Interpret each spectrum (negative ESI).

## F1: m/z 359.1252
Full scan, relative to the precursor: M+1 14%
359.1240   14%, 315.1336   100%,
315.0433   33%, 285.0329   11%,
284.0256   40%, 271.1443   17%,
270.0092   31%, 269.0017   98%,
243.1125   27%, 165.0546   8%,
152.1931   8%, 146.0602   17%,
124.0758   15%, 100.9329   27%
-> Composition C18H19N2O6-; not identified further. This scan alone may not settle the call. Some main peaks are unassigned, so the spectrum may be mixed. Observed at 7.8 min. Energy setting: 35.

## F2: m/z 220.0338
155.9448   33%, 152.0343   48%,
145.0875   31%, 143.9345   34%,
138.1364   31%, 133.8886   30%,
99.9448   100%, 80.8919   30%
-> Likely inorganic or metal-containing ion. Confidence 0.65. The spectrum may be mixed. Observed at 7.9 min. Energy setting: 35.

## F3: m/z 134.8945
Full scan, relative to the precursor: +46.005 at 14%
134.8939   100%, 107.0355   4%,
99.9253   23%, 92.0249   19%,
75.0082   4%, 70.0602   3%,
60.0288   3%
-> Likely inorganic or metal-containing ion. This scan alone may not settle the call. Confidence 0.78. Observed at 8.0 min. Energy setting: 35.

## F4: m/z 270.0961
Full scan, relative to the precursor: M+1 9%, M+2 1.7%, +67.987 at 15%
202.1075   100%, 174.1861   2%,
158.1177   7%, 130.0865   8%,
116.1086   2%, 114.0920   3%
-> Ion C10H17NNaO6-, likely [M-H+HCOONa]- of C9H17NO4; structure open. Likely class: Carboxylic acids and derivatives. Another ion of the same compound would help confirm this. Confidence 0.82. Observed at 8.0 min. Energy setting: 35.
Peak assignments: 130.0865 C6H12NO2-; 158.1177 C8H16NO2-; 202.1075 C9H16NO4- (CHNaO2 lost)

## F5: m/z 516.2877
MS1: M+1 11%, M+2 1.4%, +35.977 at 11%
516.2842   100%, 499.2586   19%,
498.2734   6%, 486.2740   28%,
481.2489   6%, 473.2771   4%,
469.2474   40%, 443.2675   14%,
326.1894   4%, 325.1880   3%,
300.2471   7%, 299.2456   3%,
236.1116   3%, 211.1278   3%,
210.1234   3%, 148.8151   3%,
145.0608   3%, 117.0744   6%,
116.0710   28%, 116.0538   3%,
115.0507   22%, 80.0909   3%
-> Composition C22H39N6O8-; not identified further. The selected precursor is its M+1 isotope peak. Observed at 8.2 min. Energy setting: 35.

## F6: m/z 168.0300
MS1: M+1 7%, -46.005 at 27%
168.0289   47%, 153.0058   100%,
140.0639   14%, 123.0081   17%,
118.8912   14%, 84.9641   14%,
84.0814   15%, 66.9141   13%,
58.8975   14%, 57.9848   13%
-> Tentative composition C7H6NO4-. This scan alone may not settle the call. Confidence 0.84. Observed at 8.2 min. Energy setting: 35.

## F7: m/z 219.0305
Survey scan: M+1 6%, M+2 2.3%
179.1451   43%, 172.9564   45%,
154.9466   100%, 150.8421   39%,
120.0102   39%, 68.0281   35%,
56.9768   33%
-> Likely inorganic or metal-containing ion. Confidence 0.65. Observed at 8.2 min. Energy setting: 35.

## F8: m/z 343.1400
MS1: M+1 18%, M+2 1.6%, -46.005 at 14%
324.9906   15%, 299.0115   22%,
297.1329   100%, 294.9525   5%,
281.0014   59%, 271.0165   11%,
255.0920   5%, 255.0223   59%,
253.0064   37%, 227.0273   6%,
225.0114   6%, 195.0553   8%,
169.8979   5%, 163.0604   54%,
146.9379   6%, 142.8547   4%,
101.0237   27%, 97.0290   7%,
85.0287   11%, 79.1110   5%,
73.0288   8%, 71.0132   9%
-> Tentative composition C16H23O8-. Observed at 8.3 min. Energy setting: 35.

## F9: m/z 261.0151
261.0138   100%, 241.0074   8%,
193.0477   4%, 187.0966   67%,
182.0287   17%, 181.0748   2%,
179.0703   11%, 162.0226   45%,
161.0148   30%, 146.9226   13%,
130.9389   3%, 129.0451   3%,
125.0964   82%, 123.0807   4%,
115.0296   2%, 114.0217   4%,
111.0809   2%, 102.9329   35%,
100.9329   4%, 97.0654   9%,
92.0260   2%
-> Unassigned. The spectrum may be mixed. Observed at 8.3 min. Energy setting: 35.

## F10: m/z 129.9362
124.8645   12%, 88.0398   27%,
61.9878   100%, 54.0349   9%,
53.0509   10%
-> Not annotated. The spectrum may be mixed. Observed at 8.3 min. Energy setting: 35.

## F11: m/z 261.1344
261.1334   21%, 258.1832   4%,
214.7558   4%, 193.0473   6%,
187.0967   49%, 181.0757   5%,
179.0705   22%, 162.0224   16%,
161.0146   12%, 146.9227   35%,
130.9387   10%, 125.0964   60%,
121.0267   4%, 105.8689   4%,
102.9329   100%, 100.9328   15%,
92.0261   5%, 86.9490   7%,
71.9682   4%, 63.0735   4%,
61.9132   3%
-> Composition C12H21O6-; not identified further. This scan alone may not settle the call. The spectrum may be mixed. Observed at 8.3 min. Energy setting: 35.

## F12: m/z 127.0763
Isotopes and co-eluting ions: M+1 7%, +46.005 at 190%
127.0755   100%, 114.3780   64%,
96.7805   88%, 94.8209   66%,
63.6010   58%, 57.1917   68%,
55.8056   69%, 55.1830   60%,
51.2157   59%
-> Tentative composition C7H11O2-. This scan alone may not settle the call. Some main peaks are unassigned, so the spectrum may be mixed. Observed at 8.3 min. Energy setting: 35.

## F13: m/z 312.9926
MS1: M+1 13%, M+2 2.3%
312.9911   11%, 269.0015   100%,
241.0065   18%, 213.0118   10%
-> Ion C14H5N2O5S-, likely [M-H]- of C14H6N2O5S; structure open. Confidence 0.72. Observed at 8.3 min. Energy setting: 35.

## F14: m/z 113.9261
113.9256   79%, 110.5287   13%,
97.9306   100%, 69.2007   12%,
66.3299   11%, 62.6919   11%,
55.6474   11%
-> Likely inorganic or metal-containing ion. This scan alone may not settle the call. Confidence 0.78. Observed at 8.4 min. Energy setting: 35.

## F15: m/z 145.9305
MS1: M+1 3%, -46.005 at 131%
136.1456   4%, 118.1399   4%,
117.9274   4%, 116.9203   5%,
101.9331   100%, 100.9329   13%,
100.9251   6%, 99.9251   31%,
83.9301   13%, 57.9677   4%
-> Likely inorganic or metal-containing ion. Confidence 0.80. Observed at 8.4 min. Energy setting: 35.

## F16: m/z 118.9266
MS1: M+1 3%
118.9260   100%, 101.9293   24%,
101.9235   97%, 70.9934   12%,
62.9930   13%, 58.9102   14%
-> Likely inorganic or metal-containing ion. Confidence 0.65. Observed at 8.4 min. Energy setting: 35.

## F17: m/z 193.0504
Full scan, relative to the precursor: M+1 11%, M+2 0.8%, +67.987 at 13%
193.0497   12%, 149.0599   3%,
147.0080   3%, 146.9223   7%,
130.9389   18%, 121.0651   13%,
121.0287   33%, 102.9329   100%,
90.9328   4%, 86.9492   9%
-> Tentative composition C10H9O4-. Some main peaks are unassigned, so the spectrum may be mixed. Observed at 8.4 min. Energy setting: 35.

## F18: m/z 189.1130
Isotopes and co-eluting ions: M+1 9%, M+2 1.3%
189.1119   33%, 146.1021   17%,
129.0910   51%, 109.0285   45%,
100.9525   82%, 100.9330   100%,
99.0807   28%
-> Composition C9H17O4-; not identified further. This scan alone may not settle the call. Some main peaks are unassigned, so the spectrum may be mixed. Observed at 8.4 min. Energy setting: 35.

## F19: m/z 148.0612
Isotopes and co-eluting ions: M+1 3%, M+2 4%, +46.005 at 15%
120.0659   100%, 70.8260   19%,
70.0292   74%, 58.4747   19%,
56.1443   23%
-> Tentative composition C5H10NO4-. Confidence 0.64. Observed at 8.4 min. Energy setting: 35.
Structure candidates for C5H11NO4 [M-H]-, most likely first: N-[1,3-dihydroxy-2-(hydroxymethyl)propan-2-yl]formamide, O=CNC(CO)(CO)CO: 0.19; N-(2,3,4-trihydroxybutyl)formamide, O=CNCC(O)C(O)CO: 0.04; something else: 0.77
Peak assignments: 70.0292 C3H4NO- (C2H6O3 lost); 120.0659 C4H10NO3- (CO lost)

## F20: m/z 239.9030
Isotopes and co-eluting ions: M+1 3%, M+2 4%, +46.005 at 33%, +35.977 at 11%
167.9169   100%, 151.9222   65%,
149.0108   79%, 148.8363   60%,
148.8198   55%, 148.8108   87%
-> Likely inorganic or metal-containing ion. Confidence 0.65. Observed at 8.4 min. Energy setting: 35.

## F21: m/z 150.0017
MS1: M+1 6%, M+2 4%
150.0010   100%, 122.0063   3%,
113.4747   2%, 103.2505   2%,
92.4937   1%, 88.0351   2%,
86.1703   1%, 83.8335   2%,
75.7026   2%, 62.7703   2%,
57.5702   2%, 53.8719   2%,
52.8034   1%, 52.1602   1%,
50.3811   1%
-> Composition C7H4NOS-; not identified further. Possibly formed in the source. Observed at 8.5 min. Energy setting: 35.

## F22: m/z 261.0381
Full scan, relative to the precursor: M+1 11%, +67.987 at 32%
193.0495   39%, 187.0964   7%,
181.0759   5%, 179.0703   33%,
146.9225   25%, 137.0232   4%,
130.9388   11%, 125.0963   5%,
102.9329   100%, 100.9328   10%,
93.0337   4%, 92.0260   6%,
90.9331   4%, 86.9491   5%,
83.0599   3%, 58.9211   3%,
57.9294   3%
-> Likely inorganic or metal-containing ion. Confidence 0.80. Observed at 8.5 min. Energy setting: 35.

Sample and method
Sample origin: Homo sapiens
Mass spectrometer: Thermo Fusion Tribrid Orbitrap
Study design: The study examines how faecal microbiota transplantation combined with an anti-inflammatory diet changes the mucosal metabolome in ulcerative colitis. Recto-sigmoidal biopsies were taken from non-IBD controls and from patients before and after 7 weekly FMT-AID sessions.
This injection: material: colon biopsy; treatment: none (non-IBD control); clinical group: non-IBD control; factor: Control; sample source: Biopsy
Project: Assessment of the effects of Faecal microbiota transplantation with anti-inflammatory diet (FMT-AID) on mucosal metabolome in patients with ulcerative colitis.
